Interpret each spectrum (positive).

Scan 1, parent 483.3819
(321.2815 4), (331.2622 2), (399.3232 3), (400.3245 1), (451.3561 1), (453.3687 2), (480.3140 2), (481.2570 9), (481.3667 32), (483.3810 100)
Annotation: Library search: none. Ranked ion formulas (unconfirmed): C27H51N2O5+, score 0.48. RT = 492 s

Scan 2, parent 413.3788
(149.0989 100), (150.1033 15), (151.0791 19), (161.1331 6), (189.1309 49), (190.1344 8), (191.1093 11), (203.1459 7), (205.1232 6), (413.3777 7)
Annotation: Tentatively alpha-Tocopherol, Cc1c(C)c2c(c(C)c1O)CCC(C)(CCCC(C)CCCC(C)CCCC(C)C)O2 or a related isomer (C29H50O2, [M+H-H2O]+). Class: Prenol lipids. RT = 486 s.
Structure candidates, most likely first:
- 60% alpha-Tocopherol, Cc1c(C)c2c(c(C)c1O)CCC(C)(CCCC(C)CCCC(C)CCCC(C)C)O2 as [M+H-H2O]+
- 4% 2,5,7,8-tetramethyl-2-(4,8,12-trimethyltridecyl)chromene, Cc1cc(C)c2c(c1C)OC(C)(CCCC(C)CCCC(C)CCCC(C)C)C=C2 as [M+H]+ (in silico)
- 3% 2-hexadecyl-2,5,7,8-tetramethyl-3,4-dihydrochromen-6-ol, CCCCCCCCCCCCCCCCC1(C)CCc2c(C)c(O)c(C)c(C)c2O1 as [M+H-H2O]+
- 3% Cc1cc(C)c2c(c1C)OC(C)(CCCC(C)CCCC(C)CCCC(C)C)C(O)C2 as [M+H-H2O]+
- 3% Cc1c(C)c2c(c(C)c1O)CC(C)(CCCC(C)CCCC(C)CCCC(C)C)OC2 as [M+H-H2O]+
- 27% other
Peaks:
- 149.0989 = C10H13O+
- 161.1331 = C12H17+
- 189.1309 = C13H17O+
- 203.1459 = C14H19O+
- 413.3777 = C29H49O+ precursor

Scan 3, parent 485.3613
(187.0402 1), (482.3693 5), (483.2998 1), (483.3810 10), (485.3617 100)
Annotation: The ion is C29H50NaO4+. This ion alone may not settle the call. RT = 506 s

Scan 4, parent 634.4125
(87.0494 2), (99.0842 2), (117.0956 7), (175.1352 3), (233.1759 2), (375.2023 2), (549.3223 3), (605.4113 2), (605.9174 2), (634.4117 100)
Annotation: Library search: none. Formula: undetermined. RT = 482 s

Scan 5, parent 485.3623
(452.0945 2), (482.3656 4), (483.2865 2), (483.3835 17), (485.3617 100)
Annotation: The ion is C29H50NaO4+. This ion alone may not settle the call. RT = 502 s

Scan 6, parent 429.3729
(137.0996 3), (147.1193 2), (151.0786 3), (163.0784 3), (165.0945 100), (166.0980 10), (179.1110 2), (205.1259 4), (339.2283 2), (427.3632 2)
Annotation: The ion is C29H49O2+. A better scan would help confirm this. Some main peaks are unassigned, so the spectrum may be mixed. RT = 437 s

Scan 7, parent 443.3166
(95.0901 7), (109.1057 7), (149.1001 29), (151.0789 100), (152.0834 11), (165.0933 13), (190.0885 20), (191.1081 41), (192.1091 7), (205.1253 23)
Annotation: Best ion formula, uncertain: C28H43O4+. A better scan would help confirm this. Some main peaks are unassigned, so the spectrum may be mixed. RT = 477 s

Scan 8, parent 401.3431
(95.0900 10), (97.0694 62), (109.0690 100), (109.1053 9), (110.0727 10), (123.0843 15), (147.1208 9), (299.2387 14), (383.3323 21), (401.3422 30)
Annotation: C27H45O2+; most likely C27H44O2 as [M+H]+. No structure assigned. Some main peaks are unassigned, so the spectrum may be mixed. RT = 496 s

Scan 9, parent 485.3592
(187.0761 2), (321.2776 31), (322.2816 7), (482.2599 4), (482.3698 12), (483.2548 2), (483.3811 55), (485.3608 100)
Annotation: Best ion formula, uncertain: C29H50NaO4+. This ion alone may not settle the call. RT = 490 s

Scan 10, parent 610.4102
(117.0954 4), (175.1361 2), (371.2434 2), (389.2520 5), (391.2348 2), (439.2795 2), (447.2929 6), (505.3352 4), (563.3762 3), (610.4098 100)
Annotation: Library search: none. Formula: undetermined. RT = 542 s

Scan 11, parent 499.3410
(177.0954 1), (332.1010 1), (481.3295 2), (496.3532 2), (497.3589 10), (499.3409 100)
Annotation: Best ion formula, uncertain: C29H48NaO5+. A better scan would help confirm this. RT = 491 s

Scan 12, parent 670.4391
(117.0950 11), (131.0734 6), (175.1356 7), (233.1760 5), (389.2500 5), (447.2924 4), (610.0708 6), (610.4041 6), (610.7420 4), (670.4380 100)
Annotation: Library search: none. Formula: undetermined. RT = 510 s

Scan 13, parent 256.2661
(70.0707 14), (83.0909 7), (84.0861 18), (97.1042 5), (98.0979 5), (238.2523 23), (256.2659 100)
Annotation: Best ion formula, uncertain: C16H34NO+. A better scan would help confirm this. RT = 514 s

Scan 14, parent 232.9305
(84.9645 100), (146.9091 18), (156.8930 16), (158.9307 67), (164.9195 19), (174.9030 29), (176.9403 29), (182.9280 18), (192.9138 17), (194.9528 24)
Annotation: Reads as inorganic or metal-containing ion. RT = 749 s

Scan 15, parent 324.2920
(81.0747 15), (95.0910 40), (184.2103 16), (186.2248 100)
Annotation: Likely the lipid NAE 18:2 (C20H37NO2, [M+H]+). A better scan would help confirm this. RT = 440 s.
Peaks:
- 186.2248 = C12H28N+

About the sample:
Source: Mus musculus
Mass spectrometer: impact
Treatment: Trypanosoma cruzi infection (CL+Luc)
Health: Chagas disease (infected)
Material: feces
Infection phase: post
Extract: 50% methanol
Time: day 49 post-infection
Latitude and longitude as deposited: 32.84 N, 117.26 W
Method: LC-MS C18 positive ESI, maXis Impact
Tags: Chagas, fecal, Trypanosoma cruzi
